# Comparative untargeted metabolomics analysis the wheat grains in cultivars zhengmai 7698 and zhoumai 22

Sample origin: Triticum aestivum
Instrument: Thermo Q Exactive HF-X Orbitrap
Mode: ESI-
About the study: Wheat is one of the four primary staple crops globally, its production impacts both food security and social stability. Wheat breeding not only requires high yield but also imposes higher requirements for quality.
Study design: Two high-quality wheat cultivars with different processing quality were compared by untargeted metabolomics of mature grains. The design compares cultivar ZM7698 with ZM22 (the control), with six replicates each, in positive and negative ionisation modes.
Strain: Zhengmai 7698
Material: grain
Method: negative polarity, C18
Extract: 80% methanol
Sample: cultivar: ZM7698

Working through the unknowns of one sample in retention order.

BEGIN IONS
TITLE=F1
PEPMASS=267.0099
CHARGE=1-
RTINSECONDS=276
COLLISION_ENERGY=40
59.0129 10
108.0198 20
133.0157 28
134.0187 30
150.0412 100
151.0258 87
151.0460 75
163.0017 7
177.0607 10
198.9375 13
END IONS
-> Not annotated. The spectrum may be mixed.

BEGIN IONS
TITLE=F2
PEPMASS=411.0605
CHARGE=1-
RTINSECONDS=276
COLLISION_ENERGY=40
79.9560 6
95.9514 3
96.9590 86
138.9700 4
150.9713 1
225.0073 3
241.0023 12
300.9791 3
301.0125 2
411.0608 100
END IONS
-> Formula candidates: C15H15N4O8S- (82% of fragment height).

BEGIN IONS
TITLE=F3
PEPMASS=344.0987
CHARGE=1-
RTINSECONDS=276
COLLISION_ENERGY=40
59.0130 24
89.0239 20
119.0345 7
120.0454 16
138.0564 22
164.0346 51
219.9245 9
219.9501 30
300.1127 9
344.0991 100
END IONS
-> Neutral losses: C6H12O6 to 164.0346.

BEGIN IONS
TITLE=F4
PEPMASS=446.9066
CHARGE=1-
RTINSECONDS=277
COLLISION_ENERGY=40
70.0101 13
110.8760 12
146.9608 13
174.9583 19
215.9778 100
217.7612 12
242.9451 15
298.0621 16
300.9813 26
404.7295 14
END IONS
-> Reads as inorganic or metal-containing ion.

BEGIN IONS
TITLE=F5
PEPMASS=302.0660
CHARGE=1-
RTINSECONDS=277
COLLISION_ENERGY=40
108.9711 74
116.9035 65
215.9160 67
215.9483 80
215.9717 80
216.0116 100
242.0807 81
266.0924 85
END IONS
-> Reads as inorganic or metal-containing ion.

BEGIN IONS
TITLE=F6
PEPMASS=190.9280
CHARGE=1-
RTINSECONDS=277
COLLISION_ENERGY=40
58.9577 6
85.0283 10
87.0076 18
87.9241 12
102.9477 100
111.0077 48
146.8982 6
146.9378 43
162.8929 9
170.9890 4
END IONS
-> Reads as inorganic or metal-containing ion.

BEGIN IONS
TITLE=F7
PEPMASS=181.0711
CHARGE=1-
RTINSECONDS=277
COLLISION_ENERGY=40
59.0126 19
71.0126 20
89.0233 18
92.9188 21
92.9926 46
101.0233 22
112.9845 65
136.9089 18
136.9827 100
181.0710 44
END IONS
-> Unassigned. The spectrum may be mixed.

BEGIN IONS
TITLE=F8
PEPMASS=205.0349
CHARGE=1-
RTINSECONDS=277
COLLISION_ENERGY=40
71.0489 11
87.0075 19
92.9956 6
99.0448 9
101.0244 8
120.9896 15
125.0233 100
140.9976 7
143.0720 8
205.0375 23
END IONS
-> Ion formula probably C7H9O7-. Likely class: Carboxylic acids and derivatives.
Fragment ions: 71.0489 = C4H7O- | 87.0075 = C3H3O3- | 99.0448 = C5H7O2- | 101.0244 = C4H5O3- | 125.0233 = C6H5O3-

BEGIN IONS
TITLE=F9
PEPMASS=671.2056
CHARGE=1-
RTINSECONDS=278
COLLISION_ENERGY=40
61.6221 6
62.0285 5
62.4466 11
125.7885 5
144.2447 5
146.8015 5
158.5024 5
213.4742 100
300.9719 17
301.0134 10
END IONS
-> Ion formula probably C26H39O20-. This scan alone may not settle the call. Some main peaks are unassigned, so the spectrum may be mixed.

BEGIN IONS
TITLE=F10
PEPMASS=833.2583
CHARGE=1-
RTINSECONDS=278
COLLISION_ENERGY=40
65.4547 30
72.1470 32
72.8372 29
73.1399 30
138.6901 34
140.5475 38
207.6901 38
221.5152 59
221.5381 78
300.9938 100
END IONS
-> Ion formula probably C32H49O25-. This ion alone may not settle the call. Some main peaks are unassigned, so the spectrum may be mixed.

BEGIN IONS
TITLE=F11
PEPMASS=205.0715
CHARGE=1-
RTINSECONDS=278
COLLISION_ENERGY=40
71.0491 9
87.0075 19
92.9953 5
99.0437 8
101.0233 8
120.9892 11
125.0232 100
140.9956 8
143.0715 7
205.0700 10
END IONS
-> Ion formula probably C8H13O6-. The spectrum may be mixed.
Fragment ions: 71.0491 = C4H7O- | 87.0075 = C3H3O3- | 99.0437 = C5H7O2- | 101.0233 = C4H5O3- | 125.0232 = C6H5O3- | 205.0700 = C8H13O6- (precursor)

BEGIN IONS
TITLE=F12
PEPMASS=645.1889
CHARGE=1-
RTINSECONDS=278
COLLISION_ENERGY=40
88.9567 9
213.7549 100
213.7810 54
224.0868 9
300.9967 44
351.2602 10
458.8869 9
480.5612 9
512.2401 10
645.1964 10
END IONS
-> Ion formula probably C24H37O20-. This scan alone may not settle the call. Some main peaks are unassigned, so the spectrum may be mixed.

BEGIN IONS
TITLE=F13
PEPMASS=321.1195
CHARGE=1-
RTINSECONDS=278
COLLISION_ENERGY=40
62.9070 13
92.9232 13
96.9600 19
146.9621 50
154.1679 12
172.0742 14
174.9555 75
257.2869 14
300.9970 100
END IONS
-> Ion formula probably C13H21O9-. This ion alone may not settle the call. Some main peaks are unassigned, so the spectrum may be mixed. The spectrum may be mixed.

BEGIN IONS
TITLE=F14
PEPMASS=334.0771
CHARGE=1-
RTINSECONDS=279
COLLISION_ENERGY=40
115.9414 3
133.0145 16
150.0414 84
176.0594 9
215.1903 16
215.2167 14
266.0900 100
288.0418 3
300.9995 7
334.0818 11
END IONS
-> The ion is C11H13N5NaO6-. This ion alone may not settle the call.

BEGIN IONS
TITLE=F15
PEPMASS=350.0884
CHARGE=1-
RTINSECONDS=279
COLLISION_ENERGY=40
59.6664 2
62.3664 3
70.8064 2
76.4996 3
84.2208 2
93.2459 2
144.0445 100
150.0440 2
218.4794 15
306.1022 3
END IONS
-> Ion formula probably C16H16NO8-.
Fragment ions: 144.0445 = C9H6NO-

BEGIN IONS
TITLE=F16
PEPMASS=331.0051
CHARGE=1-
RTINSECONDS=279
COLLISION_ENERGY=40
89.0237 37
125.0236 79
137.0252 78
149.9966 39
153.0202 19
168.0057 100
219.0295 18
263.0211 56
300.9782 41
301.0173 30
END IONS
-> Unknown. The spectrum may be mixed.

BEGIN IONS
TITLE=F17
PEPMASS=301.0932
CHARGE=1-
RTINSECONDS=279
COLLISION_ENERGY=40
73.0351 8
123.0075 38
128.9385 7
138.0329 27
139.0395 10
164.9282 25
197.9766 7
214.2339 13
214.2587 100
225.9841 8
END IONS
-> Ion formula probably C13H17O8-. Some main peaks are unassigned, so the spectrum may be mixed.

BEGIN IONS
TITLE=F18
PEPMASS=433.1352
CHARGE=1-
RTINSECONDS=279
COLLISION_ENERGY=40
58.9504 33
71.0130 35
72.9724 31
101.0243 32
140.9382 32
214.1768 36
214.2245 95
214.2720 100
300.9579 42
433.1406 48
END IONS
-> Ion formula probably C18H25O12-. This scan alone may not settle the call. Some main peaks are unassigned, so the spectrum may be mixed.

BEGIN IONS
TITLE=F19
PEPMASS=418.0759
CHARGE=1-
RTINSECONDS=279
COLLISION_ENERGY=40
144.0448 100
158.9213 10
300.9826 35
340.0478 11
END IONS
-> Ion formula probably C17H17NNaO10-. This ion alone may not settle the call.
Fragment ions: 144.0448 = C9H6NO-

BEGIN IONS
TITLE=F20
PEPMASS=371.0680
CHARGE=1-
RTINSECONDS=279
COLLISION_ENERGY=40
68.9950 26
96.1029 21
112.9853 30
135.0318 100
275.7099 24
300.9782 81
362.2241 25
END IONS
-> Formula candidates: C16H14F3N2O3S- (47% of fragment height).

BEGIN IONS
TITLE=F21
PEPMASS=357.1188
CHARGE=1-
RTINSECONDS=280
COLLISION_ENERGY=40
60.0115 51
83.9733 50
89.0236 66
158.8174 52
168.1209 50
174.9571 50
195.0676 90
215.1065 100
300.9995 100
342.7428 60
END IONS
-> The ion is C16H21O9-. This scan alone may not settle the call. Some main peaks are unassigned, so the spectrum may be mixed.

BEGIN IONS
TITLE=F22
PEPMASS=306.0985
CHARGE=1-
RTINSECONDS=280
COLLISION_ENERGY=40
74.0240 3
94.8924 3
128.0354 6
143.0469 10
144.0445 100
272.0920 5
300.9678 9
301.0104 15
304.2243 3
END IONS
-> Neutral losses: C6H10O5 to 144.0445.

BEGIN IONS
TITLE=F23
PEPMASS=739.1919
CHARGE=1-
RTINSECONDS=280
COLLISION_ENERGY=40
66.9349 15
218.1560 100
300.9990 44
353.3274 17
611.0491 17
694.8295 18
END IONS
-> The ion is C27H38F3O20-. This ion alone may not settle the call. Some main peaks are unassigned, so the spectrum may be mixed.

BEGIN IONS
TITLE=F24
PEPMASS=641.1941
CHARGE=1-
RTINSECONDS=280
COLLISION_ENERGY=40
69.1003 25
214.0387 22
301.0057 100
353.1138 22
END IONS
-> The ion is C25H37O19-. This ion alone may not settle the call.

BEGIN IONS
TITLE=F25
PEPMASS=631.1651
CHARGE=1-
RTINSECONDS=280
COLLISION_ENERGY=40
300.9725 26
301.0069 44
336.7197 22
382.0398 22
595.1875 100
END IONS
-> Ion formula probably C24H36ClO17-. This ion alone may not settle the call.

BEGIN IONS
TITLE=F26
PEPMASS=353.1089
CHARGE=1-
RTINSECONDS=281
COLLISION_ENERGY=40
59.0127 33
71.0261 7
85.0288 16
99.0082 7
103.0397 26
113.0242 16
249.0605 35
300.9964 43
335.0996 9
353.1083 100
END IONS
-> The ion is C13H21O11-.
Fragment ions: 59.0127 = C2H3O2- | 85.0288 = C4H5O2- | 99.0082 = C4H3O3- | 103.0397 = C4H7O3- | 113.0242 = C5H5O3- | 249.0605 = C9H13O8- | 353.1083 = C13H21O11- (precursor)

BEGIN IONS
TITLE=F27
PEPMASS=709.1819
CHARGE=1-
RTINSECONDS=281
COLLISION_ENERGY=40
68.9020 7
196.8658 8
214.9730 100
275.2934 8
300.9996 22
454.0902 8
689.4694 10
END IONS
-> The ion is C26H36F3O19-. This ion alone may not settle the call. Some main peaks are unassigned, so the spectrum may be mixed.

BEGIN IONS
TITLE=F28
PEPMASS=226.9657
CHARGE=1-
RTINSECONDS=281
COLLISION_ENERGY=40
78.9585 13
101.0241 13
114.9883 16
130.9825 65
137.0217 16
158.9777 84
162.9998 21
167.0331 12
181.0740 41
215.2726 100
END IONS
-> Reads as inorganic or metal-containing ion. The spectrum may be mixed.

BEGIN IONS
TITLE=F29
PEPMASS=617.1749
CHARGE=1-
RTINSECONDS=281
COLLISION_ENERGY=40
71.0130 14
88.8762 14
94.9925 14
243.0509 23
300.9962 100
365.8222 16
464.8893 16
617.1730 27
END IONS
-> Unknown.

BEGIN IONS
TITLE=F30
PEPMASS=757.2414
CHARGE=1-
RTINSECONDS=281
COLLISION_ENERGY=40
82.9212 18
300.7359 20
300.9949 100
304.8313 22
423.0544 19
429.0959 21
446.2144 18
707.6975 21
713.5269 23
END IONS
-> Formula candidates: C41H42O12P- (50% of fragment height).
